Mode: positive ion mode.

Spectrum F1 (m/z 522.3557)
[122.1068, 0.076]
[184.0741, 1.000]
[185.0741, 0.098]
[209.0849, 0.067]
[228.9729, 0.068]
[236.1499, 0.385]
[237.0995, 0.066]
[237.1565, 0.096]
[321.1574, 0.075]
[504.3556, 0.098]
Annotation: Tentative composition C26H53NO7P+. Confidence 0.87. Observed at 6.3 min.

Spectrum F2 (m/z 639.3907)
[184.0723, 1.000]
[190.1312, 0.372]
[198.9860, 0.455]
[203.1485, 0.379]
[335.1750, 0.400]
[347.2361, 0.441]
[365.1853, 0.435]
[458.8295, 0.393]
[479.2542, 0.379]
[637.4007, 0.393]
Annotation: Tentative composition C34H57NO8P+. What was isolated is the M+1 isotope of that ion. Observed at 6.8 min.

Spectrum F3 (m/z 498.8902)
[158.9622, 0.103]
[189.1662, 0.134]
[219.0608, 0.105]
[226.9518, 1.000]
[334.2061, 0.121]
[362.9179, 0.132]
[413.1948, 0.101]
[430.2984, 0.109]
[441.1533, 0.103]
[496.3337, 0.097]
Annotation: Reads as inorganic or metal-containing ion. A better scan would help confirm this. Confidence 0.74. Observed at 8.8 min.

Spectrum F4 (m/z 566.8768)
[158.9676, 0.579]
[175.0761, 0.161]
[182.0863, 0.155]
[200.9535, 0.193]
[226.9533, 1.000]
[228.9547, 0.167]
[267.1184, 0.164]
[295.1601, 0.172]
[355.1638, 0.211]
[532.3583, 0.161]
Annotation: Reads as inorganic or metal-containing ion. A better scan would help confirm this. Confidence 0.72. Observed at 8.9 min.

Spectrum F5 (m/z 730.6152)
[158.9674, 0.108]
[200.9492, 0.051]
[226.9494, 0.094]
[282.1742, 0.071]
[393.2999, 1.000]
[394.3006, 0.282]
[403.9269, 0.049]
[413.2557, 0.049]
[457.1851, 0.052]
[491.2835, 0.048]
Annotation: Tentative composition C42H85NO6P+. Observed at 9.2 min.

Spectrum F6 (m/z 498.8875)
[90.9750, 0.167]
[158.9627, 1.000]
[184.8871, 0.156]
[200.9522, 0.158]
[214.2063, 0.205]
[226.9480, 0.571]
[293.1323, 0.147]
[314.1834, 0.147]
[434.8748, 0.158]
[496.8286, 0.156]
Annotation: Reads as inorganic or metal-containing ion. A better scan would help confirm this. Confidence 0.71. Observed at 9.4 min.

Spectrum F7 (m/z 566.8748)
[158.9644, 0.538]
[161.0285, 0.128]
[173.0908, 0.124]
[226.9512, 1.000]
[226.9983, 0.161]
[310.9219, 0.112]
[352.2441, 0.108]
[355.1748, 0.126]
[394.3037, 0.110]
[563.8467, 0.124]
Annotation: Reads as inorganic or metal-containing ion. A better scan would help confirm this. Confidence 0.72. Observed at 9.4 min.

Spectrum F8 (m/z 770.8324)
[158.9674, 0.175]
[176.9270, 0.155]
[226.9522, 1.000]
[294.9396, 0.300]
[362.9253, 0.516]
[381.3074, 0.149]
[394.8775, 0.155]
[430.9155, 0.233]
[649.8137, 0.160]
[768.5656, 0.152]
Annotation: Probably not a sample metabolite as such: salt cluster ion, C8H13O23S2Na10+. A better scan would help confirm this. Confidence 0.68. Observed at 9.5 min.

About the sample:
Species: Acropora yongei
MS platform: maXis
Material: coral tissue extract
Extract: 70% methanol
Method: C18 UPLC, positive ESI, maXis Q-TOF
Title: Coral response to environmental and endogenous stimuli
